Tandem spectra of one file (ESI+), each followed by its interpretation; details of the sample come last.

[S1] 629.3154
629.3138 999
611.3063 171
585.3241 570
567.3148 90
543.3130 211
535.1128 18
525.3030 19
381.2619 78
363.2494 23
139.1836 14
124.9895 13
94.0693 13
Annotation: Neutral losses: H2O to 611.3063. Formula candidates: C29H50NaO13+ (score 0.69, explains 79%). The first would be C29H50O13 as [M+Na]+. Under C29H50NaO13+: main product ions: 611.3063 C29H48NaO12+, 585.3241 C28H50NaO11+, 567.3148 C28H48NaO10+, 543.3130 C26H48NaO10+, 381.2619 C20H38NaO5+. It comes off at 5.6 min.

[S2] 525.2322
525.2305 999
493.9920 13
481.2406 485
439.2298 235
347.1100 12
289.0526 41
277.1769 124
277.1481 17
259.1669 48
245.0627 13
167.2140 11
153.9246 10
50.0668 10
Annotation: Ion C24H38NaO11+, likely [M+Na]+ of C24H38O11; structure open. It comes off at 5.8 min.
Peak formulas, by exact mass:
525.2305: precursor
481.2406: C23H38NaO9+
439.2298: C21H36NaO8+
289.0526: C9H14NaO9+
277.1769: C15H26NaO3+
259.1669: C15H24NaO2+

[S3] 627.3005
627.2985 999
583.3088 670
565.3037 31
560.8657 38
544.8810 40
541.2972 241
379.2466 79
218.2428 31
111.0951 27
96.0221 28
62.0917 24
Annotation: Ion C29H48NaO13+, likely [M+Na]+ of C29H48O13; structure open. It comes off at 5.8 min.
Peak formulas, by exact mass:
627.2985: precursor
583.3088: C28H48NaO11+
541.2972: C26H46NaO10+
379.2466: C20H36NaO5+

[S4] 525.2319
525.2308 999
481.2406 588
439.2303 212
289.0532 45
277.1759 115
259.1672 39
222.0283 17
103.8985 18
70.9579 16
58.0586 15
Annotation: Ion C24H38NaO11+, likely [M+Na]+ of C24H38O11; structure open. It comes off at 5.8 min.
Peak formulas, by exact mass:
525.2308: precursor
481.2406: C23H38NaO9+
439.2303: C21H36NaO8+
289.0532: C9H14NaO9+
259.1672: C15H24NaO2+

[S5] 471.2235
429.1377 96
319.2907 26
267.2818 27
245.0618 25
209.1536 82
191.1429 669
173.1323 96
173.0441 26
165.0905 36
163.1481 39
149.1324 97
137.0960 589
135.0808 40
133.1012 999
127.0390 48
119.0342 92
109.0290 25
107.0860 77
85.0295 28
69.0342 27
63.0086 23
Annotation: Ion C23H35O10+, likely [M+H]+ of C23H34O10; structure open. It comes off at 5.7 min.
Peak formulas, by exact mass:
209.1536: C13H21O2+
191.1429: C13H19O+
173.1323: C13H17+
149.1324: C11H17+
137.0960: C9H13O+
133.1012: C10H13+
127.0390: C6H7O3+
119.0342: C4H7O4+
107.0860: C8H11+
Possible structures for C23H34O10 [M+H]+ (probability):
COC(=O)CC(=O)OCC1OC(OC(C)C=CC2C(C)=CC(=O)CC2(C)C)C(O)C(O)C1O (in silico): 6%
CC1=CC(=O)CC(C)(C)C1C=CC(C)OC1OC(COC(=O)CCC(=O)O)C(O)C(O)C1O (in silico): 5%
other: 89%

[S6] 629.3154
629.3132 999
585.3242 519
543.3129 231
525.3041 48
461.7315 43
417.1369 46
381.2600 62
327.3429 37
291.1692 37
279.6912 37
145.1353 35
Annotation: Ion formula probably C29H50NaO13+. A better scan would help confirm this. It comes off at 5.8 min.
Peak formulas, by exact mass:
629.3132: precursor
585.3242: C28H50NaO11+
543.3129: C26H48NaO10+
525.3041: C26H46NaO9+
417.1369: C16H26NaO11+

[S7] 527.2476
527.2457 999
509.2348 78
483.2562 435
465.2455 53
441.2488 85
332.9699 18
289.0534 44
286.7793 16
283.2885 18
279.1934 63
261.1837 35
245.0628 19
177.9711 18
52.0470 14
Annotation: Ion C24H40NaO11+, likely [M+Na]+ of C24H40O11; structure open. It comes off at 5.6 min.
Peak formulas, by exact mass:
527.2457: precursor
509.2348: C24H38NaO10+
483.2562: C23H40NaO9+
465.2455: C23H38NaO8+
289.0534: C9H14NaO9+
279.1934: C15H28NaO3+
261.1837: C15H26NaO2+
245.0628: C8H14NaO7+

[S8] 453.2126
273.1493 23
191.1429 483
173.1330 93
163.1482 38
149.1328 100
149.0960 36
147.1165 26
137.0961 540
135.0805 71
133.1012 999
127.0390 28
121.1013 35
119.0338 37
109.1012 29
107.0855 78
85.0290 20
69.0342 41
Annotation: Ion formula probably C23H33O9+. A better scan would help confirm this. It comes off at 5.8 min.
Peak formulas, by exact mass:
191.1429: C13H19O+
173.1330: C13H17+
149.1328: C11H17+
137.0961: C9H13O+
135.0805: C9H11O+
133.1012: C10H13+
107.0855: C8H11+
69.0342: C4H5O+

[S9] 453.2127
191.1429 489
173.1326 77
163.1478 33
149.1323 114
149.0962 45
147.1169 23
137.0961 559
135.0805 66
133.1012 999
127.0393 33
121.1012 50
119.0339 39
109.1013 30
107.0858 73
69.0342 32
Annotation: Ion formula probably C23H33O9+. A better scan would help confirm this. It comes off at 5.7 min.
Peak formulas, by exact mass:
191.1429: C13H19O+
173.1326: C13H17+
149.1323: C11H17+
149.0962: C10H13O+
137.0961: C9H13O+
135.0805: C9H11O+
133.1012: C10H13+
121.1012: C9H13+
107.0858: C8H11+

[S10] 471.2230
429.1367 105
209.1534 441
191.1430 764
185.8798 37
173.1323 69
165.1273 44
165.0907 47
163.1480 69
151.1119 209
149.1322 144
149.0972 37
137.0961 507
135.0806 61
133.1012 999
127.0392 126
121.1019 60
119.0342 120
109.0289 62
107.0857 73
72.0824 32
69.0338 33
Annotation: Ion C23H35O10+, likely [M+H]+ of C23H34O10; structure open. It comes off at 5.6 min.
Peak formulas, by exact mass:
209.1534: C13H21O2+
191.1430: C13H19O+
173.1323: C13H17+
165.1273: C11H17O+
165.0907: C10H13O2+
163.1480: C12H19+
151.1119: C10H15O+
149.1322: C11H17+
137.0961: C9H13O+
135.0806: C9H11O+
133.1012: C10H13+
127.0392: C6H7O3+
121.1019: C9H13+
119.0342: C4H7O4+
109.0289: C6H5O2+
107.0857: C8H11+
Possible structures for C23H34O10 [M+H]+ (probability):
COC(=O)CC(=O)OCC1OC(OC(C)C=CC2C(C)=CC(=O)CC2(C)C)C(O)C(O)C1O (in silico): 6%
CC1=CC(=O)CC(C)(C)C1C=CC(C)OC1OC(COC(=O)CCC(=O)O)C(O)C(O)C1O (in silico): 5%
other: 89%

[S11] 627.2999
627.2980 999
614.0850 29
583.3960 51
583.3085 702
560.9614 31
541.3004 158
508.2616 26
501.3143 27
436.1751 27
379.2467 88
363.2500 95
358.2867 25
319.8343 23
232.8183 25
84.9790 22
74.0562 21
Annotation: Ion C29H48NaO13+, likely [M+Na]+ of C29H48O13; structure open. It comes off at 5.7 min.
Peak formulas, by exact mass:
627.2980: precursor
583.3085: C28H48NaO11+
541.3004: C26H46NaO10+
379.2467: C20H36NaO5+
363.2500: C20H36NaO4+

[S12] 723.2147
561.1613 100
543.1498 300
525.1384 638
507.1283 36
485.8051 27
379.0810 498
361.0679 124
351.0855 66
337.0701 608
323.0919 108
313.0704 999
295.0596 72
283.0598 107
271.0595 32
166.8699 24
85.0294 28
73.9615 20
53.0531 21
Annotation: Ion C33H39O18+, likely [M+H]+ of C33H38O18; structure open. It comes off at 5.9 min.
Peak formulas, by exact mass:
561.1613: C27H29O13+
543.1498: C27H27O12+
525.1384: C27H25O11+
379.0810: C21H15O7+
337.0701: C19H13O6+
323.0919: C19H15O5+
313.0704: C17H13O6+
295.0596: C17H11O5+
283.0598: C16H11O5+

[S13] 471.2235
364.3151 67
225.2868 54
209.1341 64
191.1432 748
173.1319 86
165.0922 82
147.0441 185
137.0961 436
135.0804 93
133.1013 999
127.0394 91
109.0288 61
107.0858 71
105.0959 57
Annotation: Ion C23H35O10+, likely [M+H]+ of C23H34O10; structure open. It comes off at 5.8 min.
Peak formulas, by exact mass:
191.1432: C13H19O+
165.0922: C10H13O2+
147.0441: C9H7O2+
137.0961: C9H13O+
135.0804: C9H11O+
133.1013: C10H13+
127.0394: C6H7O3+
109.0288: C6H5O2+
107.0858: C8H11+
Possible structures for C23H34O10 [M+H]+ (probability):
COC(=O)CC(=O)OCC1OC(OC(C)C=CC2C(C)=CC(=O)CC2(C)C)C(O)C(O)C1O (in silico): 6%
CC1=CC(=O)CC(C)(C)C1C=CC(C)OC1OC(COC(=O)CCC(=O)O)C(O)C(O)C1O (in silico): 5%
other: 89%

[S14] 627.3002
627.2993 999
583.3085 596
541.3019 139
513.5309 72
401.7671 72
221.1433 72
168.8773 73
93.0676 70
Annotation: Ion C29H48NaO13+, likely [M+Na]+ of C29H48O13; structure open. A better scan would help confirm this. It comes off at 5.7 min.
Peak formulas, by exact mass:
627.2993: precursor
583.3085: C28H48NaO11+

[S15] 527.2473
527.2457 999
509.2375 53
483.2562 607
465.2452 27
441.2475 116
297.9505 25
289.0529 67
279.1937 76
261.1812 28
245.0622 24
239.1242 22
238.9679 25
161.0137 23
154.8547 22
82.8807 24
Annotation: Ion C24H40NaO11+, likely [M+Na]+ of C24H40O11; structure open. It comes off at 5.6 min.
Peak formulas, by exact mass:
527.2457: precursor
509.2375: C24H38NaO10+
483.2562: C23H40NaO9+
465.2452: C23H38NaO8+
441.2475: C21H38NaO8+
289.0529: C9H14NaO9+
279.1937: C15H28NaO3+
238.9679: C5H3O11+

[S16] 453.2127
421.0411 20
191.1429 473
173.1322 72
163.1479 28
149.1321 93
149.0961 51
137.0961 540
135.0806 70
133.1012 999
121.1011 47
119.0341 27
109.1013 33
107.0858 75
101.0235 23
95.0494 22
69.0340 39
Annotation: Ion formula probably C23H33O9+. A better scan would help confirm this. It comes off at 5.6 min.
Peak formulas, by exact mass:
191.1429: C13H19O+
173.1322: C13H17+
149.1321: C11H17+
149.0961: C10H13O+
137.0961: C9H13O+
135.0806: C9H11O+
133.1012: C10H13+
121.1011: C9H13+
107.0858: C8H11+

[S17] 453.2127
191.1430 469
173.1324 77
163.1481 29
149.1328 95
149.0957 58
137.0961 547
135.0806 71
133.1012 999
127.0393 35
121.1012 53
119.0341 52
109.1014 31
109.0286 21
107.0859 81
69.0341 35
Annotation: Ion formula probably C23H33O9+. A better scan would help confirm this. It comes off at 5.6 min.
Peak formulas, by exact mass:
191.1430: C13H19O+
173.1324: C13H17+
149.1328: C11H17+
149.0957: C10H13O+
137.0961: C9H13O+
135.0806: C9H11O+
133.1012: C10H13+
121.1012: C9H13+
119.0341: C4H7O4+
107.0859: C8H11+

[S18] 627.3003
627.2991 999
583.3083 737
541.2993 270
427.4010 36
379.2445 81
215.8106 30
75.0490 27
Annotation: Ion C29H48NaO13+, likely [M+Na]+ of C29H48O13; structure open. It comes off at 5.8 min.
Peak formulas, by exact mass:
627.2991: precursor
583.3083: C28H48NaO11+
541.2993: C26H46NaO10+

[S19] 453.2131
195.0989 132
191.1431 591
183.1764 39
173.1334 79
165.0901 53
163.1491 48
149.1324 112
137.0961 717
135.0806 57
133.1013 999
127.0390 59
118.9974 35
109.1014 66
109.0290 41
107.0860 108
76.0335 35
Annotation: Ion formula probably C23H33O9+. A better scan would help confirm this. It comes off at 5.6 min.
Peak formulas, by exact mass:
191.1431: C13H19O+
173.1334: C13H17+
163.1491: C12H19+
149.1324: C11H17+
137.0961: C9H13O+
135.0806: C9H11O+
133.1013: C10H13+
127.0390: C6H7O3+
109.1014: C8H13+
109.0290: C6H5O2+
107.0860: C8H11+

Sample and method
Organism: Oxalis triangularis
Instrument: Orbitrap Fusion
This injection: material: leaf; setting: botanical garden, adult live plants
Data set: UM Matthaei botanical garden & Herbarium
